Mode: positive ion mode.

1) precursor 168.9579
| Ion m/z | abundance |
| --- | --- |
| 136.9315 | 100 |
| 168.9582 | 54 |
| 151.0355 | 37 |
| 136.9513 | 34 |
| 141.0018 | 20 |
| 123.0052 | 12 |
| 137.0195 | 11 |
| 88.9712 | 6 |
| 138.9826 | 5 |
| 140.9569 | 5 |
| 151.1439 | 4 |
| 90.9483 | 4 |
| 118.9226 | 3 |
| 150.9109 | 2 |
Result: Reads as inorganic or metal-containing ion. This scan alone may not settle the call. RT 18.9 min.

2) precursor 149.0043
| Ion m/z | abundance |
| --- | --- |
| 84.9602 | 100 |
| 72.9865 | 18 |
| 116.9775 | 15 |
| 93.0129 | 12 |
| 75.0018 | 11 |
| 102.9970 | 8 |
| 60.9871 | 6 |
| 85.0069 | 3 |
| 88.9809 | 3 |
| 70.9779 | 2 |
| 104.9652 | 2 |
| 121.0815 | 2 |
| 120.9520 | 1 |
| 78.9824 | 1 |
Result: Reads as inorganic or metal-containing ion. RT 19.7 min.

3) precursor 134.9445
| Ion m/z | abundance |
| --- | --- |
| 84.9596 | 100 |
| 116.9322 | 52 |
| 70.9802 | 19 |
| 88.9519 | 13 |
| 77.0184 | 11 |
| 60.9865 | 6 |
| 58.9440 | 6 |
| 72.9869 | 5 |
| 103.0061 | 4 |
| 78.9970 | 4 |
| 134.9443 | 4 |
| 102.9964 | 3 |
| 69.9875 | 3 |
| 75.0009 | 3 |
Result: Reads as inorganic or metal-containing ion. RT 19.3 min.

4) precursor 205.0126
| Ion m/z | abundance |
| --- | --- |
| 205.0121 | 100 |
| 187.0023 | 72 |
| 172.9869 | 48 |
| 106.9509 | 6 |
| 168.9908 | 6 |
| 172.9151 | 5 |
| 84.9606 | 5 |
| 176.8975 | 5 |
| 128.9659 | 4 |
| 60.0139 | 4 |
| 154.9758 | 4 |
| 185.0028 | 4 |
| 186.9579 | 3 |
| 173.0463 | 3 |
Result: Reads as inorganic or metal-containing ion. This scan alone may not settle the call. RT 18.9 min.

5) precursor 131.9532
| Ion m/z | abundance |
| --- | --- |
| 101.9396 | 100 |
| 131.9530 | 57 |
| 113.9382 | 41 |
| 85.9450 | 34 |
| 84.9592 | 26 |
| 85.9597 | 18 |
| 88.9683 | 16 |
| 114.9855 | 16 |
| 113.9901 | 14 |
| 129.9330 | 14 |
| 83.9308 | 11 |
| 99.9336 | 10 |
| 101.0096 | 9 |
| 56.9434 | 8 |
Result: Reads as inorganic or metal-containing ion. RT 19.5 min.

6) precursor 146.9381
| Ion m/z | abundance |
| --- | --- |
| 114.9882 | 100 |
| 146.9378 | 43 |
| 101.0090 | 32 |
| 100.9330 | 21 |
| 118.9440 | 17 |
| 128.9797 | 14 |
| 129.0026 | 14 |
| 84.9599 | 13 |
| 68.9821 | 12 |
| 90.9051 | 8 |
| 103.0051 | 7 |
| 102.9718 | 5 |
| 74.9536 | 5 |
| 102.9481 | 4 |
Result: Reads as inorganic or metal-containing ion. RT 19.6 min.

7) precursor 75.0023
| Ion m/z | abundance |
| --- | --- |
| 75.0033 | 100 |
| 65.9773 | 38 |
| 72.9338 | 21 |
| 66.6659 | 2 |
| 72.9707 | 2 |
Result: Reads as inorganic or metal-containing ion. This scan alone may not settle the call. RT 19.0 min.

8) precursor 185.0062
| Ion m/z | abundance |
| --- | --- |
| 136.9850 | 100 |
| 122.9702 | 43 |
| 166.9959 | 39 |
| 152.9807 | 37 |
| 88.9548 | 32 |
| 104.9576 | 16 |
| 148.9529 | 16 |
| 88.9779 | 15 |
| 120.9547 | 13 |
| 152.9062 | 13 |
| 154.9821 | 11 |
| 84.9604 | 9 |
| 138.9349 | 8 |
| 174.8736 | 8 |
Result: Reads as inorganic or metal-containing ion. RT 19.3 min.

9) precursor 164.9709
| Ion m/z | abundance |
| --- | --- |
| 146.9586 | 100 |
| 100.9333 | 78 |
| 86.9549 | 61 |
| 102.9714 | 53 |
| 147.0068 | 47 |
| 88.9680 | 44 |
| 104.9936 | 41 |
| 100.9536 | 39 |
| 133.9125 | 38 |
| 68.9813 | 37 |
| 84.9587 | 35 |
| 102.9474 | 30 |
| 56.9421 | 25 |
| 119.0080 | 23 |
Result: Reads as inorganic or metal-containing ion. RT 19.6 min.

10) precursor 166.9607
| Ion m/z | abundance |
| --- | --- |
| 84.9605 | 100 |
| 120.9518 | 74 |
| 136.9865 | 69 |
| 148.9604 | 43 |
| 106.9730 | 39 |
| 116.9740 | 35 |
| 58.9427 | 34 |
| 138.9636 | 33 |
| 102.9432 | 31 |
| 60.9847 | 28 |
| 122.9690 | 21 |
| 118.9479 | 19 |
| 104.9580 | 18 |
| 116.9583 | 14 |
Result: Reads as inorganic or metal-containing ion. RT 19.7 min.

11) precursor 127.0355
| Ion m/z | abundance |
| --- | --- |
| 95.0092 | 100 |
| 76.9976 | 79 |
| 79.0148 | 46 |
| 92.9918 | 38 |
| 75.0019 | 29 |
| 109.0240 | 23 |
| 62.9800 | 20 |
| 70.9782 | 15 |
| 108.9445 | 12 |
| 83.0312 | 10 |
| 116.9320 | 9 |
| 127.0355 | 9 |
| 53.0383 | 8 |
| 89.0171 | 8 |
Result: Probably not a sample metabolite as such: magnesium adduct ion, MgC3H7N2O2+. RT 19.1 min.

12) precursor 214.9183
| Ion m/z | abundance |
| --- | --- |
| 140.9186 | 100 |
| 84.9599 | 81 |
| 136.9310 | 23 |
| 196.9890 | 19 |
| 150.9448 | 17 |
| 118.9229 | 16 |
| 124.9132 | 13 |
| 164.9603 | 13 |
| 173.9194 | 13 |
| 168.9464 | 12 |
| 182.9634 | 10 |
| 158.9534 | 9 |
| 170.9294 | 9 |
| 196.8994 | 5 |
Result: Reads as inorganic or metal-containing ion. RT 19.5 min.

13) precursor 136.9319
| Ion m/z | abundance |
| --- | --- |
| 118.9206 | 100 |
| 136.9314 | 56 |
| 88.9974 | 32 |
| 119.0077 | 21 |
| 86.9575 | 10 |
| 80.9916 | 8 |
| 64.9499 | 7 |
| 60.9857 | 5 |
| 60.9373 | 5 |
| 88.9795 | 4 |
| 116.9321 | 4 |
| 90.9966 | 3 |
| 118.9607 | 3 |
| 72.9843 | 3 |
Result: Reads as inorganic or metal-containing ion. RT 19.4 min.

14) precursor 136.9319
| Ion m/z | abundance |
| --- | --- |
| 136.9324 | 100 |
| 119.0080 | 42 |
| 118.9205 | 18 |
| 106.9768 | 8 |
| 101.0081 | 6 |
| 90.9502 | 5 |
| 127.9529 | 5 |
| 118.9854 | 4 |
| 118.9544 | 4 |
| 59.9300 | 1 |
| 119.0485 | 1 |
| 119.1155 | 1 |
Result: Reads as inorganic or metal-containing ion. This scan alone may not settle the call. RT 18.9 min.

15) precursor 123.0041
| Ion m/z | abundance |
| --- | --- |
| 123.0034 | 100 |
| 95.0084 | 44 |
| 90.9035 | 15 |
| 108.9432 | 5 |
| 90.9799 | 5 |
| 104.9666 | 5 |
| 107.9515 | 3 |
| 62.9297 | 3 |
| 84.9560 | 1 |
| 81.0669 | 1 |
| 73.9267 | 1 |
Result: Reads as inorganic or metal-containing ion. This scan alone may not settle the call. RT 19.0 min.

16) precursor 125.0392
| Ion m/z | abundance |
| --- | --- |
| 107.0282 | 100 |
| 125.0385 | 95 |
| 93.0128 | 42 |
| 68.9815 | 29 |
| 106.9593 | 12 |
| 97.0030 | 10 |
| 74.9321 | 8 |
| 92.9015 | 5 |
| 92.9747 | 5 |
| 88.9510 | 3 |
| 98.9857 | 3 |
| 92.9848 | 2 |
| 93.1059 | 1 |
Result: Probably not a sample metabolite as such: aluminium adduct ion, AlC2H10O4+. RT 18.9 min.

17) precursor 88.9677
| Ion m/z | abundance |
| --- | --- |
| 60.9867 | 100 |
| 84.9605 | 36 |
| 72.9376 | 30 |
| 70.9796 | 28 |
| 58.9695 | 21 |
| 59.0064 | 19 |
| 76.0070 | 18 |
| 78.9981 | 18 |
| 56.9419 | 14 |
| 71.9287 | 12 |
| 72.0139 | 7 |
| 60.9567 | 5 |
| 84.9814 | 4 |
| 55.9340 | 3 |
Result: Reads as inorganic or metal-containing ion. RT 19.2 min.

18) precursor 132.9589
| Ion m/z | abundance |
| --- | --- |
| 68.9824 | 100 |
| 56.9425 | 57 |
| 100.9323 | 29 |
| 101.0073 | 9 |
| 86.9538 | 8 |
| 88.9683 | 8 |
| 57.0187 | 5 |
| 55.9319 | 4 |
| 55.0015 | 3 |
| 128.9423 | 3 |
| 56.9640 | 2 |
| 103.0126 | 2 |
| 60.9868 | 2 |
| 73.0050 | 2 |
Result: Reads as inorganic or metal-containing ion. RT 19.0 min.

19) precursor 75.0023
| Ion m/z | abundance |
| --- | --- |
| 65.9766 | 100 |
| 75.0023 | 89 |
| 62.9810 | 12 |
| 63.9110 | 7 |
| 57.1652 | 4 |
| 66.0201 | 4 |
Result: Reads as inorganic or metal-containing ion. RT 19.5 min.

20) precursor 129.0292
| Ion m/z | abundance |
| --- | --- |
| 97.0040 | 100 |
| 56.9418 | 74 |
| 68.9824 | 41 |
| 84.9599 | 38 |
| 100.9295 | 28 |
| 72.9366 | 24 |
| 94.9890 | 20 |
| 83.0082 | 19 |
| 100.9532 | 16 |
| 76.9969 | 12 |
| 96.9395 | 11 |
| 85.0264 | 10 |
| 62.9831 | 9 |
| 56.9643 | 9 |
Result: Reads as inorganic or metal-containing ion. This scan alone may not settle the call. RT 19.7 min.

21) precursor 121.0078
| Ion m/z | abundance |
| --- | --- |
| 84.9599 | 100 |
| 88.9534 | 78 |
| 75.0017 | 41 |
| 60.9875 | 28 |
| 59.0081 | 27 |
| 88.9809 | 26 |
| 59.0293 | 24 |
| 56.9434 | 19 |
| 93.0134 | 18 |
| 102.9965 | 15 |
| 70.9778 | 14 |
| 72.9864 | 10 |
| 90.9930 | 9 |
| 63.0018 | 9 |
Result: Reads as inorganic or metal-containing ion. This scan alone may not settle the call. RT 18.8 min.

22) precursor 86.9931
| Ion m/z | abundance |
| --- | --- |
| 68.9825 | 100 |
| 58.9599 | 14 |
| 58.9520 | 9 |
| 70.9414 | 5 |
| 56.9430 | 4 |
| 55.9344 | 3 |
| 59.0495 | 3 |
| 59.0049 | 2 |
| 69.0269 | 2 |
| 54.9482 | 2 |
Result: Reads as inorganic or metal-containing ion. RT 18.9 min.

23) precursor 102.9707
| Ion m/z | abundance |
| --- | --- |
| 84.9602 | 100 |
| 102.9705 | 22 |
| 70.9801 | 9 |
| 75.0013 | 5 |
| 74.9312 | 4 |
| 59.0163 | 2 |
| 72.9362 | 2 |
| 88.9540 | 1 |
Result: Reads as inorganic or metal-containing ion. RT 18.9 min.

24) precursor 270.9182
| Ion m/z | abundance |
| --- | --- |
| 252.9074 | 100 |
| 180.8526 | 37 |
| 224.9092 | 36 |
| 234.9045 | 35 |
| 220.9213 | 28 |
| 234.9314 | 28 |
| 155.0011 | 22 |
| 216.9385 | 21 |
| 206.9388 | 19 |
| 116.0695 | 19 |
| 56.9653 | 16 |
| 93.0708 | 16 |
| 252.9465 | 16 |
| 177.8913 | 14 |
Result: Reads as inorganic or metal-containing ion. RT 19.6 min.

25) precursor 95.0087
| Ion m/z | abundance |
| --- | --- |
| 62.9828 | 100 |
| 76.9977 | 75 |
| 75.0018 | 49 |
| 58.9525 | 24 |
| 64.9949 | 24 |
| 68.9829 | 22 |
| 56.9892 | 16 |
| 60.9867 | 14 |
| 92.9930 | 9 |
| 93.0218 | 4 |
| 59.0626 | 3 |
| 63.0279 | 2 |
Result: Neutral losses: H2O to 76.9977, HF to 75.0018, CH4O to 62.9828. RT 19.7 min.

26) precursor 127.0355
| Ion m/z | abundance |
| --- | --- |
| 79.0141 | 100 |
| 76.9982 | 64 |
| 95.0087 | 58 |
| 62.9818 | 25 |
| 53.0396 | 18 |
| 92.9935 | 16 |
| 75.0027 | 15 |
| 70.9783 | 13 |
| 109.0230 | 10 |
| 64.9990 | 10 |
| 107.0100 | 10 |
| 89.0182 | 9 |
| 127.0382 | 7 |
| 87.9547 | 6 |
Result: Probably not a sample metabolite as such: magnesium adduct ion, MgC3H7N2O2+. RT 19.6 min.

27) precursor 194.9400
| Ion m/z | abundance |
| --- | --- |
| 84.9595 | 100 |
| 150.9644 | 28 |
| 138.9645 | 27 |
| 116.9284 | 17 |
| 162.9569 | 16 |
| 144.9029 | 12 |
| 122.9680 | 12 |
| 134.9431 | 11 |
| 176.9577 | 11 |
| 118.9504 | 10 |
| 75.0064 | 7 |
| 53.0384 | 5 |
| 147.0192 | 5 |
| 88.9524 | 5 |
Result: Reads as inorganic or metal-containing ion. RT 19.3 min.

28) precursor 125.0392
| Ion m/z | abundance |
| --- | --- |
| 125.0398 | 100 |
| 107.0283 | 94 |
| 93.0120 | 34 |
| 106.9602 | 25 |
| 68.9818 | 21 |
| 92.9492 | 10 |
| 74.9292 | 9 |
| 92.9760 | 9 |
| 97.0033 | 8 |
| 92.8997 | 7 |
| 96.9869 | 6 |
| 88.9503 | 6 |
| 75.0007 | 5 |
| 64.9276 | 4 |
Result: Probably not a sample metabolite as such: aluminium adduct ion, AlC2H10O4+. RT 19.4 min.

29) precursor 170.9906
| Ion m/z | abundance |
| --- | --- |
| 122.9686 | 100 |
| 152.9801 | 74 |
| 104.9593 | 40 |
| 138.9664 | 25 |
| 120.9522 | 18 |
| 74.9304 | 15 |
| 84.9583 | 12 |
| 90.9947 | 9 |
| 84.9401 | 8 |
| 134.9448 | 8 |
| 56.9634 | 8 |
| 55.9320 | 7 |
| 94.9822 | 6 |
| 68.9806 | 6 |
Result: Reads as inorganic or metal-containing ion. RT 18.9 min.

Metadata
Source: Mus musculus
Acquired on: 6545 Q-TOF LC/MS
Preparation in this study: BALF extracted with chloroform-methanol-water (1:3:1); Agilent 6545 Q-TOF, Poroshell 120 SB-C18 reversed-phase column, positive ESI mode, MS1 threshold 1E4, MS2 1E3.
This injection: treatment: ARDS, engineered EVs (IL4); material: bronchoalveolar lavage fluid; latitude and longitude as deposited: 40.00 N, 83.02 W; extract: chloroform-methanol-water (1:3:1); health: ARDS
Study: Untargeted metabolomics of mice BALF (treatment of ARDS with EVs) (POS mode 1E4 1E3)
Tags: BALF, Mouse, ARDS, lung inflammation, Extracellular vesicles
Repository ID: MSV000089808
